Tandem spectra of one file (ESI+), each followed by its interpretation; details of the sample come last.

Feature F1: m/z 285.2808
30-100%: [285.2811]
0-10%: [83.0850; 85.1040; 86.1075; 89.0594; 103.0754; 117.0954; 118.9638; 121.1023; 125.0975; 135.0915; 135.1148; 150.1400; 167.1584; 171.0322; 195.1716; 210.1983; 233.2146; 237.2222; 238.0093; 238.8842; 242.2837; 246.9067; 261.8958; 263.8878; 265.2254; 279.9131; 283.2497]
Ion formula probably C18H37O2+. Retention time: 8.6 min.

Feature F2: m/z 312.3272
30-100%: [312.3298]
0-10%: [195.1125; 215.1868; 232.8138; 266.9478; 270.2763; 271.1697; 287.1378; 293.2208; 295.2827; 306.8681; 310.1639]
Ion formula probably C20H42NO+. A better scan would help confirm this. Retention time: 8.3 min.

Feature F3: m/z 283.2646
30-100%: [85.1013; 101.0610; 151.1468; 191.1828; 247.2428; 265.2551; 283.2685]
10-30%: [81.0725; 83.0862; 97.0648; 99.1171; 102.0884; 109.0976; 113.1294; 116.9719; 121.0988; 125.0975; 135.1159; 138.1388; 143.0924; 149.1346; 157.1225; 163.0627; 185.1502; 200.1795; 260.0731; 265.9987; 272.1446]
The ion is C18H35O2+. Retention time: 7.6 min.

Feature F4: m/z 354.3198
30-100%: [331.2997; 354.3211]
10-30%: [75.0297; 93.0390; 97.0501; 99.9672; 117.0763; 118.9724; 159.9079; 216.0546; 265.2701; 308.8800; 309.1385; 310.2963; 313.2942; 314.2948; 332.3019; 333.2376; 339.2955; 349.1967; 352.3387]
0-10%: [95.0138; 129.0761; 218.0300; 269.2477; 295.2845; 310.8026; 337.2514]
Fragments with one fitting formula: 95.0138 C5H3O2+. Retention time: 8.4 min.

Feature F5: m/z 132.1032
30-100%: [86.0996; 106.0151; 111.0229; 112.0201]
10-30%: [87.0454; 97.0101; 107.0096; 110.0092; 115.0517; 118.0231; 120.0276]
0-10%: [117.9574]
The ion is C6H14NO2+. Much of the strong signal is not assigned to this ion. Retention time: 8.6 min.

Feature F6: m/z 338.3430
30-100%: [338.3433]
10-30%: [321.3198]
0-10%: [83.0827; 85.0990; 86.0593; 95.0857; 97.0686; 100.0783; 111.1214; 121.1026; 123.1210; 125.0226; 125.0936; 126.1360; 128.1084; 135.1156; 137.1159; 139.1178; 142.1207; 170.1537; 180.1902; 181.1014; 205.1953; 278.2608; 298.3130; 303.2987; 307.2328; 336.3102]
The ion is C22H44NO+. Retention time: 9.0 min.

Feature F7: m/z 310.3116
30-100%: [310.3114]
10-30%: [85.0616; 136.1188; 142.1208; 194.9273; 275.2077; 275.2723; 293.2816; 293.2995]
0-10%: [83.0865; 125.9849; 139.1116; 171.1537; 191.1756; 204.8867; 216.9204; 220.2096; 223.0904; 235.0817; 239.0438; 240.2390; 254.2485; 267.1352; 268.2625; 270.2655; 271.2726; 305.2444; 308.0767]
Ion formula probably C20H40NO+. Retention time: 7.8 min.

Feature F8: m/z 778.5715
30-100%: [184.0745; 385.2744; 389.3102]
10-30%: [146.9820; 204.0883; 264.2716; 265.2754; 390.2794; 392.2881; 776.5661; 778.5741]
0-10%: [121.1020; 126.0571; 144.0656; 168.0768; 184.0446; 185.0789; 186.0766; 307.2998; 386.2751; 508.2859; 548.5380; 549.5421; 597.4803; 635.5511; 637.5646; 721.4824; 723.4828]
Fragments with one fitting formula: 144.0656 C6H10NO3+, 121.1020 C9H13+. Retention time: 9.1 min.

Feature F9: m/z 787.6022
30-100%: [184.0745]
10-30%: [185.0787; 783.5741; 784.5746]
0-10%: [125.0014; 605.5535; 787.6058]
Ion formula probably C44H85NO8P+. The selected precursor is its M+1 isotope peak. (p = 0.57). Retention time: 7.8 min.

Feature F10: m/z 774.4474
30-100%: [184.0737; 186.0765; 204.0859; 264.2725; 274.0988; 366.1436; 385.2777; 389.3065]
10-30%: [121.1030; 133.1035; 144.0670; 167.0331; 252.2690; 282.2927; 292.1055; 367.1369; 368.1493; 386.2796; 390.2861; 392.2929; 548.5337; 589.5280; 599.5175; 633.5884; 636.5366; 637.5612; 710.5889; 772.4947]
Fragments with one fitting formula: 144.0670 C6H10NO3+. Retention time: 9.0 min.

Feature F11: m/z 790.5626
30-100%: [184.0748 [C5H15NO4P+]]
10-30%: [185.0787; 605.5518 [C39H73O4+]; 786.6007; 787.6037; 788.6118]
0-10%: [124.9995 [C2H6O4P+]; 603.5358 [C39H71O4+]; 651.5374 [C36H76O7P+]; 790.5519]
C42H81NO10P+; most likely C42H80NO10P as [M+H]+. No structure assigned. Class: Glycerophospholipids. (p = 0.87). Retention time: 8.0 min.

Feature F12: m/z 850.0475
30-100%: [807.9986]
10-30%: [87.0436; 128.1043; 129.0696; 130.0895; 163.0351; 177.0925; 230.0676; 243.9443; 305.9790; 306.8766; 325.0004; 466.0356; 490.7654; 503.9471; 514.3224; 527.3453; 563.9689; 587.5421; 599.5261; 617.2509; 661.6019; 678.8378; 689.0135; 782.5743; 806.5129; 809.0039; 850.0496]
Precursor loses C3H6 to 807.9986. Fragments with one fitting formula: 87.0436 C4H7O2+. Retention time: 7.7 min.

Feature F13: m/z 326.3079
30-100%: [267.2715 [C18H35O+]; 285.2805 [C18H37O2+]]
10-30%: [286.2859; 303.2897]
0-10%: [81.0700 [C6H9+]; 83.0846; 85.0996; 87.0476; 95.0883; 109.1038; 111.1189; 121.0984; 123.1179 [C9H15+]; 167.1814 [C12H23+]; 245.8935; 268.2674; 279.9070; 281.8967; 284.9131; 304.2948]
The ion is C20H40NO2+. A better scan would help confirm this. (p = 0.96). Retention time: 8.6 min.

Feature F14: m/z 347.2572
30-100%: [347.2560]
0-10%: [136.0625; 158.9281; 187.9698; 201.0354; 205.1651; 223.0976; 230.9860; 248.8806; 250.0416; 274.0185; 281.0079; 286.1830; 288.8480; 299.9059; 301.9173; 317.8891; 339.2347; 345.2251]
Ion formula probably C20H36NaO3+. Another ion of the same compound would help confirm this. Retention time: 7.7 min.

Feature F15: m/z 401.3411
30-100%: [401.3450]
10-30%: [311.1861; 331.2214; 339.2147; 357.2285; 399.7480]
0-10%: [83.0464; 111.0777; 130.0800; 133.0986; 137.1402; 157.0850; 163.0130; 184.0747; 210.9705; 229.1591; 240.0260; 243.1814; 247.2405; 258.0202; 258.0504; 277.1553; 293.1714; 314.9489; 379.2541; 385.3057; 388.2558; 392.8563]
Ion formula probably C27H45O2+. A better scan would help confirm this. Retention time: 8.3 min.

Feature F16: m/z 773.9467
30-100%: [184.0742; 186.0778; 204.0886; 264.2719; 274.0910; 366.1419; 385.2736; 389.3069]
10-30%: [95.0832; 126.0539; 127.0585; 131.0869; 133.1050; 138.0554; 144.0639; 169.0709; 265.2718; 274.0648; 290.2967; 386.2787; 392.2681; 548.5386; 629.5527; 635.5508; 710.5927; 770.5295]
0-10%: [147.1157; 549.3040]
Fragments with one fitting formula: 131.0869 C10H11+. Retention time: 9.0 min.

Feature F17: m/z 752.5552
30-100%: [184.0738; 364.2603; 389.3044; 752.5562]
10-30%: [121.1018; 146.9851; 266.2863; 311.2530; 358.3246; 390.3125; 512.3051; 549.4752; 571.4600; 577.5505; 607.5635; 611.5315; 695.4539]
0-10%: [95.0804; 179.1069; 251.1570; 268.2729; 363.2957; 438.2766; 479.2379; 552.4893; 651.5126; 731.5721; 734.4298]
Precursor loses C8H13NO5 to 549.4752. Fragments with one fitting formula: 121.1018 C9H13+. Retention time: 8.1 min.

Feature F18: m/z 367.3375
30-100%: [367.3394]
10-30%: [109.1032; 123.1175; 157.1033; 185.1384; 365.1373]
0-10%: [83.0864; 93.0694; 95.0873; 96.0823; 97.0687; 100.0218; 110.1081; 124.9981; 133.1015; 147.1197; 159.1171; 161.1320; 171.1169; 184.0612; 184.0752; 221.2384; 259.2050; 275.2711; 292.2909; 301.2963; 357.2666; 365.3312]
Fragments with one fitting formula: 159.1171 C12H15+, 133.1015 C10H13+, 123.1175 C9H15+, 96.0823 C6H10N+, 83.0864 C6H11+. Retention time: 7.9 min.

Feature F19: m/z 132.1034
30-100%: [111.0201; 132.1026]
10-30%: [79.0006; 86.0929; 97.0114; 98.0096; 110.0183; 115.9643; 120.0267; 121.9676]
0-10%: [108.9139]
Ion formula probably C6H14NO2+. Much of the strong signal is not assigned to this ion. Retention time: 8.2 min.

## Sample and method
Organism or sample type: Mus musculus
MS platform: Bruker impact HD (Q-TOF)
Preparation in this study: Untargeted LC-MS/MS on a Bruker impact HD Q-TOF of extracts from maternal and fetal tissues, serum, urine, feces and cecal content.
Material: maternal brain
Time: embryonic day 17.5
Title: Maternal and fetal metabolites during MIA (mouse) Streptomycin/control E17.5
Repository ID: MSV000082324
